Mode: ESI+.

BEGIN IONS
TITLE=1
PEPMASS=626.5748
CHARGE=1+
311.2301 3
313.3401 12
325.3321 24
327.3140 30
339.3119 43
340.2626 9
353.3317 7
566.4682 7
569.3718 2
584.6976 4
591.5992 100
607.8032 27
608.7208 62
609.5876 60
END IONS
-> Ion formula probably C38H76NO5+. A better scan would help confirm this. Some main peaks are unassigned, so the spectrum may be mixed. It comes off at 24.1 min.

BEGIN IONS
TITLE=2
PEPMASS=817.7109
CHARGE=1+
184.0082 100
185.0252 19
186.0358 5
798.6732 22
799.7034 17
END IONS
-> Ion formula probably C55H93O4+. Some main peaks are unassigned, so the spectrum may be mixed. It comes off at 24.5 min.

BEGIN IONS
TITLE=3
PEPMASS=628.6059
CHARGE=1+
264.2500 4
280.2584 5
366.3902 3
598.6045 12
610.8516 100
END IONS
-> Composition C42H78NO2+; not identified further. A better scan would help confirm this. Some main peaks are unassigned, so the spectrum may be mixed. It comes off at 23.8 min.

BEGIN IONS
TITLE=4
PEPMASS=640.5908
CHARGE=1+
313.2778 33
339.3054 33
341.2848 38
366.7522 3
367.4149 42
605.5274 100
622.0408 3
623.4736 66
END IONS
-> Ion formula probably C39H78NO5+. Some main peaks are unassigned, so the spectrum may be mixed. It comes off at 24.4 min.

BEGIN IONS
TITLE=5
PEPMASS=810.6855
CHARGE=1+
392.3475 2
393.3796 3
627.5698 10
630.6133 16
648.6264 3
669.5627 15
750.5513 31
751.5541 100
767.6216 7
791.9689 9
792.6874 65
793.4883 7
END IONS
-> Ion formula probably C48H92NO8+. Some main peaks are unassigned, so the spectrum may be mixed. It comes off at 23.9 min.

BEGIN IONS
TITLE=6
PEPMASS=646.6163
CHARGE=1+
119.1211 6
224.0941 6
229.2321 7
250.2539 11 C17H32N+
262.2545 100 C18H32N+
264.2701 17 C18H34N+
280.2657 25 C18H34NO+
351.1458 6
432.4509 7
441.2949 7
445.8888 7
614.5810 10
627.2106 10
640.5283 7
END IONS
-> C42H80NO3+; most likely C42H79NO3 as [M+H]+. No structure assigned. A better scan would help confirm this. Confidence 0.88. It comes off at 23.9 min.

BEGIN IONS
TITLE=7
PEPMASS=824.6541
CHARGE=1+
146.9827 64 C2H5NaO4P+
184.0746 3
619.6060 47 C41H79O3+
640.6046 6
641.5905 28 C43H77O3+
764.5923 3
765.5816 100 C43H83NaO7P+
824.6585 13 C46H92NNaO7P+ (precursor)
END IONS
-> Ion formula probably C46H92NNaO7P+. Likely class: Glycerophospholipids. Confidence 0.64. It comes off at 24.2 min.

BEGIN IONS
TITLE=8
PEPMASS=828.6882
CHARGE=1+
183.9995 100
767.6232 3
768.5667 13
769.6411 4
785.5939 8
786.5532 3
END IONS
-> Ion formula probably C48H95NO7P+. A better scan would help confirm this. It comes off at 24.3 min.

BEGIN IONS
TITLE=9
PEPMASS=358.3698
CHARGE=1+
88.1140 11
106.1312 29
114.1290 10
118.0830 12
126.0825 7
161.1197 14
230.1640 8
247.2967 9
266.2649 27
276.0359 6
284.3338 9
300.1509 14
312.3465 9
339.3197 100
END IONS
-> Ion formula probably C22H48NO2+. Some main peaks are unassigned, so the spectrum may be mixed. It comes off at 24.3 min.

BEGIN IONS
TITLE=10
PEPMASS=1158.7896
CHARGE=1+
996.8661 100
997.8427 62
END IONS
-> Ion formula probably C60H113NNaO18+. This ion alone may not settle the call. It comes off at 23.9 min.

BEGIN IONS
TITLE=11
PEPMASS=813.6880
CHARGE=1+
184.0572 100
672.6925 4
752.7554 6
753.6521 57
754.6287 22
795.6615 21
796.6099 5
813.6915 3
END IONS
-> Ion formula probably C47H94N2O6P+. A better scan would help confirm this. Some main peaks are unassigned, so the spectrum may be mixed. It comes off at 23.9 min.

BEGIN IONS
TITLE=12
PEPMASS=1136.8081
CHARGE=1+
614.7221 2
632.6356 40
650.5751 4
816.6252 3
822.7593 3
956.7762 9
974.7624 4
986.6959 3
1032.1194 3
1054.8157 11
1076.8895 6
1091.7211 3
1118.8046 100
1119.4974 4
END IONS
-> C60H114NO18+; most likely C60H113NO18 as [M+H]+. No structure assigned. It comes off at 23.9 min.

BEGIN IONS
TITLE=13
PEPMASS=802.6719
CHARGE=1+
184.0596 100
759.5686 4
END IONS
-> Ion formula probably C46H93NO7P+. A better scan would help confirm this. It comes off at 24.2 min.

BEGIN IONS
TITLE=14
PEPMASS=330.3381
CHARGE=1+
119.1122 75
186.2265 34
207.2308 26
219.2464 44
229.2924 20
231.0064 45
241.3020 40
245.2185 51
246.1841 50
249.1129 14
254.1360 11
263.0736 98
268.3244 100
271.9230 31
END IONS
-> Ion formula probably C20H44NO2+. Some main peaks are unassigned, so the spectrum may be mixed. It comes off at 23.9 min.

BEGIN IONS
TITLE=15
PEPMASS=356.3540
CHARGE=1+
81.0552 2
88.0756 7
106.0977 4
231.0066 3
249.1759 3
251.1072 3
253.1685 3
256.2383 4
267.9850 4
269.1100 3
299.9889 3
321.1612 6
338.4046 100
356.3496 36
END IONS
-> Ion formula probably C22H46NO2+. Some main peaks are unassigned, so the spectrum may be mixed. It comes off at 24.3 min.

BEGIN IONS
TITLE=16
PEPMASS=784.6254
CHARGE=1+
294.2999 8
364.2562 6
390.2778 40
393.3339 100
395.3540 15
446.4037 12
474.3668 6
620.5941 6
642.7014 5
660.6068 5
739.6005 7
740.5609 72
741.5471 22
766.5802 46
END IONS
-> Composition C45H87NO7P+; not identified further. It comes off at 24.3 min.

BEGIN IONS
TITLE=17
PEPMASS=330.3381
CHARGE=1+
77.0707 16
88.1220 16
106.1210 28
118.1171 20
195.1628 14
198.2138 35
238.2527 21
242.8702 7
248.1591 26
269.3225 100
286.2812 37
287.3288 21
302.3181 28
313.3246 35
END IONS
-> Composition C20H44NO2+; not identified further. Some main peaks are unassigned, so the spectrum may be mixed. It comes off at 24.3 min.

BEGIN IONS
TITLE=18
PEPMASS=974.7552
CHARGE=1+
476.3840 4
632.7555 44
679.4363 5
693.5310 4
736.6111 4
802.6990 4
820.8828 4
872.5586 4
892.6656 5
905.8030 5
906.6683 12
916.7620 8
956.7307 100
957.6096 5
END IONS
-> Ion formula probably C54H104NO13+. A better scan would help confirm this. It comes off at 24.2 min.

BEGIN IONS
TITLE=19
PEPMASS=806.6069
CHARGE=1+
95.0860 14 C7H11+
109.1018 10 C8H13+
120.9668 73
121.1018 10 C9H13+
145.9987 12 C2H6NNaO3P+
164.0093 100 C2H8NNaO4P+
167.9804 10
184.0742 13
307.3012 37 C21H39O+
445.2710 10 C21H43NaO6P+
495.2874 32 C25H45NaO6P+
643.6064 25 C43H79O3+
665.5879 36 C43H78NaO3+
763.5651 85 C43H81NaO7P+
END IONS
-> Ion formula probably C45H86NNaO7P+. Likely class: Glycerophospholipids. Confidence 0.65. It comes off at 24.3 min.

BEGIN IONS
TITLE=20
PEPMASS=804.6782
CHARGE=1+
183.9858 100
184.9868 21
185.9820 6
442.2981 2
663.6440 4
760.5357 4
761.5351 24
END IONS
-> Ion formula probably C46H93NO7P+. What was isolated is the M+2 isotope of that ion. It comes off at 24.1 min.

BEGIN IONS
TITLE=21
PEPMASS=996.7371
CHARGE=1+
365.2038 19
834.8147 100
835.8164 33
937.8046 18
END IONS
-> Ion formula probably C54H103NNaO13+. A better scan would help confirm this. It comes off at 24.2 min.

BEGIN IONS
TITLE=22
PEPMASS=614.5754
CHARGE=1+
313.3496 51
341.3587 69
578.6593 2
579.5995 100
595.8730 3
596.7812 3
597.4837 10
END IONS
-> Ion formula probably C37H76NO5+. Some main peaks are unassigned, so the spectrum may be mixed. It comes off at 24.4 min.

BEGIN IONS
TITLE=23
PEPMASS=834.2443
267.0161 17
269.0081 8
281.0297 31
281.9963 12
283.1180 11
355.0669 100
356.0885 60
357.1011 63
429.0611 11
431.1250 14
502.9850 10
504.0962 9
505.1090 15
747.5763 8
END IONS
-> Reads as siloxane background ion. A better scan would help confirm this. Confidence 0.93. It comes off at 23.8 min.

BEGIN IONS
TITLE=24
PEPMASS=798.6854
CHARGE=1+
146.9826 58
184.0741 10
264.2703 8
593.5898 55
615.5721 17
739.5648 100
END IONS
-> Ion formula probably C47H92NO8+. A better scan would help confirm this. Some main peaks are unassigned, so the spectrum may be mixed. It comes off at 24.2 min.

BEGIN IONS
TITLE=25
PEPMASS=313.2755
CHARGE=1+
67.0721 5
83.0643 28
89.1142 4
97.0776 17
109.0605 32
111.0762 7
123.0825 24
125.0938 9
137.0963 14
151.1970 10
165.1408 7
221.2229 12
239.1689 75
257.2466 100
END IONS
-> Composition C19H37O3+; not identified further. A better scan would help confirm this. Some main peaks are unassigned, so the spectrum may be mixed. It comes off at 24.4 min.

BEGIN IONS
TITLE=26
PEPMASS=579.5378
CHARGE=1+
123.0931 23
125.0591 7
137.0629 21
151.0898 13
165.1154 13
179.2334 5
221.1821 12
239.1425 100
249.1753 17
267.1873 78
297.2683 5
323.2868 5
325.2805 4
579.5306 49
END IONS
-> Composition C37H71O4+; not identified further. A better scan would help confirm this. It comes off at 24.4 min.

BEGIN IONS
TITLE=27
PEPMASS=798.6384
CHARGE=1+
146.9825 54 C2H5NaO4P+
593.5898 53 C39H77O3+
615.5720 18 C39H76NaO3+
739.5650 100 C41H81NaO7P+
798.6439 14 C44H90NNaO7P+ (precursor)
END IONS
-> Probably PC O-36:0, C44H90NO7P, as [M+Na]+. Confidence 0.76. It comes off at 24.1 min.

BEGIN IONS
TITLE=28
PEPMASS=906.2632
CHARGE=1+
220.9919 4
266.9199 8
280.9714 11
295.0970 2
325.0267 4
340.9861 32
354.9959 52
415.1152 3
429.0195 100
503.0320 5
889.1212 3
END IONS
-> Reads as siloxane background ion. A better scan would help confirm this. Confidence 0.93. It comes off at 24.4 min.

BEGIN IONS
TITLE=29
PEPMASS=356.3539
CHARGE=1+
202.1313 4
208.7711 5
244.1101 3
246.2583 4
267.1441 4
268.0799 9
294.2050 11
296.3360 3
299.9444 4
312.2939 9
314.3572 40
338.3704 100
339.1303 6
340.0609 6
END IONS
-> Composition C22H46NO2+; not identified further. Some main peaks are unassigned, so the spectrum may be mixed. It comes off at 23.8 min.

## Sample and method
Sample origin: Homo sapiens
Mass spectrometer: LTQ Orbitrap Velos
Material: cells
Strain: HEK293T
Treatment: viral protein M plasmid
Time: 48 h
Data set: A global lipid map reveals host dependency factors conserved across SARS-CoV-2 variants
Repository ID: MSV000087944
